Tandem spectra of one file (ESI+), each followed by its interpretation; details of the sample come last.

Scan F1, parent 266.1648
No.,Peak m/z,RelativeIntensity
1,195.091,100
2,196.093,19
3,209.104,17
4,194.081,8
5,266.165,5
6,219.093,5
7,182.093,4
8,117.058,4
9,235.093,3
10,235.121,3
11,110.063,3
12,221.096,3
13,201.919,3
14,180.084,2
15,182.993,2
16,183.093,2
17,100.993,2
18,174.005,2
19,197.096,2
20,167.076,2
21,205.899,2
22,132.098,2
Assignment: Formula: undetermined. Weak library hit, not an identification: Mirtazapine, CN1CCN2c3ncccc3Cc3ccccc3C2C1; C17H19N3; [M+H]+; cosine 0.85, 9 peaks. Elutes at 2.9 min.

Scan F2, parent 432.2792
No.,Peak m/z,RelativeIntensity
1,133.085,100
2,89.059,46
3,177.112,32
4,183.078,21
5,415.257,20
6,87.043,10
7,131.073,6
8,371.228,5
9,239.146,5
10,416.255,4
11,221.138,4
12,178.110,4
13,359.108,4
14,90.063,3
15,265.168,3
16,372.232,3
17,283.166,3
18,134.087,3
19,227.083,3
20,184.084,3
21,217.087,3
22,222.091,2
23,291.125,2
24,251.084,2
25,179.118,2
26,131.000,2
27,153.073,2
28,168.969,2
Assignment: Likely Nonaethylene glycol, OCCOCCOCCOCCOCCOCCOCCOCCOCCO (C18H38O10, [M+NH4]+). Confidence 0.85. Elutes at 2.9 min.
Ranked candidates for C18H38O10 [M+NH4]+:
- Nonaethylene glycol, OCCOCCOCCOCCOCCOCCOCCOCCOCCO (0.85)
- none of these (0.15)

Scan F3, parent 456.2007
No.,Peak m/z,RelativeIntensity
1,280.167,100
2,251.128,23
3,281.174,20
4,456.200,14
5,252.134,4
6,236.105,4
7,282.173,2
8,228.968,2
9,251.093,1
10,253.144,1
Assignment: Neutral losses: C6H8O6 to 280.167. Tentative formulas, best first: C22H34NO7S+ 0.14. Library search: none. Elutes at 3.0 min.

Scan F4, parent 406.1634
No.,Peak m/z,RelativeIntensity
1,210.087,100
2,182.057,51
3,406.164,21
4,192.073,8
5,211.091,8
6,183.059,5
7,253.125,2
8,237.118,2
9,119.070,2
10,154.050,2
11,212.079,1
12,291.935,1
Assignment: Tentative composition C19H25ClN5O3+. Confidence 0.57. Elutes at 3.1 min.

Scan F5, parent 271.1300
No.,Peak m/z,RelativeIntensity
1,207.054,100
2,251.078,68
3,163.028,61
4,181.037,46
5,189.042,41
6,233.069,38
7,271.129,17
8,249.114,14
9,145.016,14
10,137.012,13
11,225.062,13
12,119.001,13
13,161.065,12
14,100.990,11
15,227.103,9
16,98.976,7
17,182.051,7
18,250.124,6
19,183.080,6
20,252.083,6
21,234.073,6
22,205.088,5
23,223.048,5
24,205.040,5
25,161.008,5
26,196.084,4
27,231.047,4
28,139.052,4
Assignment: Probably not a sample metabolite as such: calcium adduct ion, CaC9H24N2O3Na+. Confidence 0.55. Elutes at 3.2 min.

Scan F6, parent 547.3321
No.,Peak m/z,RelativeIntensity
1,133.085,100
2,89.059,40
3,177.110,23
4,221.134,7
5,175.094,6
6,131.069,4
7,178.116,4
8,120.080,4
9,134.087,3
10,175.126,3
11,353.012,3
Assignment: Main product ions: 175.094 C8H15O4+, 133.085 C6H13O3+, 131.069 C6H11O3+, 89.059 C4H9O2+. [M+H]+ of C24H50O13; best candidate, uncertain: dodecaethylene glycol, OCCOCCOCCOCCOCCOCCOCCOCCOCCOCCOCCOCCO. Confidence 0.69. Elutes at 3.3 min.
Ranked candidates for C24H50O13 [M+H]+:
- dodecaethylene glycol, OCCOCCOCCOCCOCCOCCOCCOCCOCCOCCOCCOCCO (0.69)
- none of these (0.31)

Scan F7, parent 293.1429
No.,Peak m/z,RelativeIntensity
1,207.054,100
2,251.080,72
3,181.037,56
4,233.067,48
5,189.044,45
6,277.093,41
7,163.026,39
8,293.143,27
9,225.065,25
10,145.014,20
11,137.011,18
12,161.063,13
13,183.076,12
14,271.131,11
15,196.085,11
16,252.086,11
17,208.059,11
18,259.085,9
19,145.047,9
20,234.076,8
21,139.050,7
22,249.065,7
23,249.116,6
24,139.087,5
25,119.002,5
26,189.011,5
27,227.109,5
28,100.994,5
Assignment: Probably not a sample metabolite as such: calcium adduct ion, CaC10H27N3O2S+. Confidence 0.58. Elutes at 3.3 min.

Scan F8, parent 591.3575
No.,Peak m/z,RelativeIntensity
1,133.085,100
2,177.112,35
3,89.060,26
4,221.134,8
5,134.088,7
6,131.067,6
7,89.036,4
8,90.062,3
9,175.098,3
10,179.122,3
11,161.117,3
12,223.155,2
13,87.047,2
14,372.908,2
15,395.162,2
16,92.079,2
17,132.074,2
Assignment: Likely HO-PEG13-OH, OCCOCCOCCOCCOCCOCCOCCOCCOCCOCCOCCOCCOCCO (C26H54O14, [M+H]+). This scan alone may not settle the call. Confidence 0.79. Elutes at 3.4 min.
Ranked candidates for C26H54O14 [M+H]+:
- HO-PEG13-OH, OCCOCCOCCOCCOCCOCCOCCOCCOCCOCCOCCOCCOCCO (0.79)
- none of these (0.21)

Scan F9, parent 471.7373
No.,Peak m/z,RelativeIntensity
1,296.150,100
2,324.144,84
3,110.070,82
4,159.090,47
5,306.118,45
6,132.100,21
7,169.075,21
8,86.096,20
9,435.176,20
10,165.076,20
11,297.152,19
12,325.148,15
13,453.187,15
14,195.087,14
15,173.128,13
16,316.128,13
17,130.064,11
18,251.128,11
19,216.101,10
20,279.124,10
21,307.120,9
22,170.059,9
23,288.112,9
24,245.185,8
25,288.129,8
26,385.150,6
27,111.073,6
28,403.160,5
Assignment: Fragments with one fitting formula: 159.090 C10H11N2+, 130.064 C9H8N+, 86.096 C5H12N+. Possible markers: 159.090 (tryptophan immonium), 86.096 (leucine or isoleucine immonium). Formula: undetermined. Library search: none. Elutes at 3.4 min.

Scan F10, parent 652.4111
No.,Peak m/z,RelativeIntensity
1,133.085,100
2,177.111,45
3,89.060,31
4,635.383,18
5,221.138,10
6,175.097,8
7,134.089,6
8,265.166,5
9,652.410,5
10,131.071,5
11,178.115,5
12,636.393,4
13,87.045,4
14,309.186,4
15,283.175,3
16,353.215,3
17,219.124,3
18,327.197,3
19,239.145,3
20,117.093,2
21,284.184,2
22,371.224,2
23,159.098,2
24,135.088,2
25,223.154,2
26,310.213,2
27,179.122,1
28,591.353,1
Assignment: Neutral losses: NH3 to 635.383. Likely HO-PEG14-OH, OCCOCCOCCOCCOCCOCCOCCOCCOCCOCCOCCOCCOCCOCCO (C28H58O15, [M+NH4]+). Class: Organooxygen compounds. Confidence 0.86. Elutes at 3.5 min.
Ranked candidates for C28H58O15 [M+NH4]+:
- HO-PEG14-OH, OCCOCCOCCOCCOCCOCCOCCOCCOCCOCCOCCOCCOCCOCCO (0.86)
- none of these (0.14)

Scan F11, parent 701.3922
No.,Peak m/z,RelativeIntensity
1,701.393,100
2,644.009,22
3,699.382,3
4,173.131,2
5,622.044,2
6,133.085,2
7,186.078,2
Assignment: Tentative composition C30H62NaO16+. This ion alone may not settle the call. Elutes at 3.6 min.

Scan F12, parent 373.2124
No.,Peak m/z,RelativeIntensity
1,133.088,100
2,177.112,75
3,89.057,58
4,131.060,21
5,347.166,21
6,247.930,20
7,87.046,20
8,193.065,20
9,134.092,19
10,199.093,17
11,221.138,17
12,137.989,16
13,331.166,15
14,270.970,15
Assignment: Probably not a sample metabolite as such: magnesium adduct ion, MgC17H35NO4S+. Confidence 0.54. Elutes at 3.6 min.

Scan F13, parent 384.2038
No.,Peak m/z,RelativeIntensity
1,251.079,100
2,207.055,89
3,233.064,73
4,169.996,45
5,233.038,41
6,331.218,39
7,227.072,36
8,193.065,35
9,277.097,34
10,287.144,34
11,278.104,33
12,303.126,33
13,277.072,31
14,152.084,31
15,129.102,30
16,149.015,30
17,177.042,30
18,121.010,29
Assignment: Tentative composition C23H27N3NaO+. This ion alone may not settle the call. Some main peaks are unassigned, so the spectrum may be mixed. Elutes at 3.6 min.

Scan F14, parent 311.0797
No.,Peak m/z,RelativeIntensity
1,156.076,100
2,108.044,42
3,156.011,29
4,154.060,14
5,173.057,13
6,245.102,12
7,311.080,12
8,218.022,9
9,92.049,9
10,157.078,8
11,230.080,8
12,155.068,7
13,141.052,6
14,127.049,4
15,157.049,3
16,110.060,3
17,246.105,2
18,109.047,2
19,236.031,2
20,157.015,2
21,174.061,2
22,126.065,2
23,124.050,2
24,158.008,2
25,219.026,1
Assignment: Fragment formulas: 245.102 C12H13N4O2+, 218.022 C6H8N3O4S+, 156.076 C6H10N3O2+, 156.011 C6H6NO2S+, 154.060 C6H8N3O2+, 108.044 C6H6NO+. Likely Sulfadimethoxine, COc1cc(NS(=O)(=O)c2ccc(N)cc2)nc(OC)n1 (C12H14N4O4S, [M+H]+). Confidence 0.78. Elutes at 3.8 min.
Ranked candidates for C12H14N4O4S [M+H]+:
- Sulfadimethoxine, COc1cc(NS(=O)(=O)c2ccc(N)cc2)nc(OC)n1 (0.78)
- sulphamoprine, COc1cc(OC)nc(NS(=O)(=O)c2ccc(N)cc2)n1 (0.09)
- Sulfadoxine, COc1ncnc(NS(=O)(=O)c2ccc(N)cc2)c1OC (0.05)
- none of these (0.08)

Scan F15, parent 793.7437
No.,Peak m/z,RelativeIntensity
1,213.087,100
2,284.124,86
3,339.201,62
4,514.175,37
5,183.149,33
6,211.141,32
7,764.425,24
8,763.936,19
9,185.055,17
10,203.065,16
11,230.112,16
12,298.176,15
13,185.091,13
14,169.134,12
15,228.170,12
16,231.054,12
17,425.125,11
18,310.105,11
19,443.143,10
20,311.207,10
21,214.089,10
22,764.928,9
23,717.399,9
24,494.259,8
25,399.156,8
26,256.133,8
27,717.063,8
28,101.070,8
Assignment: Fragments with one fitting formula: 169.134 C9H17N2O+, 101.070 C4H9N2O+. Formula: undetermined. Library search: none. Elutes at 4.1 min.

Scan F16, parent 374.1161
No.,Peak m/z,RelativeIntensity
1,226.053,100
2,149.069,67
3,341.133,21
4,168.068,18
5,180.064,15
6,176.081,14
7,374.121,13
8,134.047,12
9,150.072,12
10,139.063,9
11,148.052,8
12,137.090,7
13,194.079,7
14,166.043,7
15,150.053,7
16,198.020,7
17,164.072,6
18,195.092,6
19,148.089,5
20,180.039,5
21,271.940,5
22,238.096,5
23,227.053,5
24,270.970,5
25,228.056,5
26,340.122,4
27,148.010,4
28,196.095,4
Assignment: Likely COC(=O)c1cnc(CSc2nc3ccc(OC)cc3[nH]2)c(C)c1OC (C18H19N3O4S, [M+H]+). Confidence 0.72. Elutes at 4.1 min.
Ranked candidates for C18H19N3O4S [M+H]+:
- COC(=O)c1cnc(CSc2nc3ccc(OC)cc3[nH]2)c(C)c1OC (0.72)
- none of these (0.28)

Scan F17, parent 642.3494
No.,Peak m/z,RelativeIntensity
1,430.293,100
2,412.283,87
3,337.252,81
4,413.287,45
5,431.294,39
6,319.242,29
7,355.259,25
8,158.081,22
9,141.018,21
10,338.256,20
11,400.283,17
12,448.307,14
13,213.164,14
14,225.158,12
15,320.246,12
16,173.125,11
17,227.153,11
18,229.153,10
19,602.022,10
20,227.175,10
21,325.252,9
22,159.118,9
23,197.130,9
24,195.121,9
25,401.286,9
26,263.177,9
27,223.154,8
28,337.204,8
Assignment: Assigned ions: 430.293 C26H40NO4+, 412.283 C26H38NO3+. [M+H]+ of C32H51NO12; a weak lead is CC(CCC(=O)NCC(=O)O)C1CCC2C3C(O)CC4CC(OC5OC(C(=O)O)C(O)C(O)C5O)CCC4(C)C3CC(O)C12C or something close to it. Confidence 0.52. Elutes at 4.4 min.
Ranked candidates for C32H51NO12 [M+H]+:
- CC(CCC(=O)NCC(=O)O)C1CCC2C3C(O)CC4CC(OC5OC(C(=O)O)C(O)C(O)C5O)CCC4(C)C3CC(O)C12C (0.38)
- CC(CCC(=O)NCC(=O)O)C1CCC2C3C(O)CC4CC(O)CCC4(C)C3CC(OC3OC(C(=O)O)C(O)C(O)C3O)C12C (in silico) (0.04)
- CC(CCC(=O)NCC(=O)O)C1CCC2C3CCC4CC(OC5OC(C(=O)O)C(O)C(O)C5O)CC(O)C4(C)C3CC(O)C12C (0.04)
- none of these (0.54)

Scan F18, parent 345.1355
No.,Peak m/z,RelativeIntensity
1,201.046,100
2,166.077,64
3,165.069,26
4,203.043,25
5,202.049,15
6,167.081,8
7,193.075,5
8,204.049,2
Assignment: Likely De(carboxymethoxy) cetirizine acetic acid, O=C(O)CN1CCN(C(c2ccccc2)c2ccc(Cl)cc2)CC1 (C19H21ClN2O2, [M+H]+). Confidence 0.78. Elutes at 4.5 min.
Ranked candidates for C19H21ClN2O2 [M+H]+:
- De(carboxymethoxy) cetirizine acetic acid, O=C(O)CN1CCN(C(c2ccccc2)c2ccc(Cl)cc2)CC1 (0.78)
- none of these (0.22)

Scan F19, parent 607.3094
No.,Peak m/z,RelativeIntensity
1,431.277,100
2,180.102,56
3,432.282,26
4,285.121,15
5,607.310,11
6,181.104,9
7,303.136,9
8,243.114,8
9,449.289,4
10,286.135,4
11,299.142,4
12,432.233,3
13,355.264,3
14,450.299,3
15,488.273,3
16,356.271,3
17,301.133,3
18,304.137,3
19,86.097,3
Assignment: Neutral losses: C6H8O6 to 431.277. Tentative composition C30H48NaO11+. Confidence 0.66. Elutes at 4.8 min.
Ranked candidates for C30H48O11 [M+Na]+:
- Cholic acid glucuronide, CC(CCC(=O)O)C1CCC2C3C(O)CC4CC(OC5OC(C(=O)O)C(O)C(O)C5O)CCC4(C)C3CC(O)C12C (0.13)
- hyocholate 6-O-(beta-glucuronate), CC(CCC(=O)O)C1CCC2C3C(O)C(OC4OC(C(=O)O)C(O)C(O)C4O)C4CC(O)CCC4(C)C3CCC12C (0.03)
- none of these (0.84)

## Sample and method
Sample origin: Homo sapiens
Acquired on: maXis
Material: plasma
Title: S aureus infection biomarkers
Accession: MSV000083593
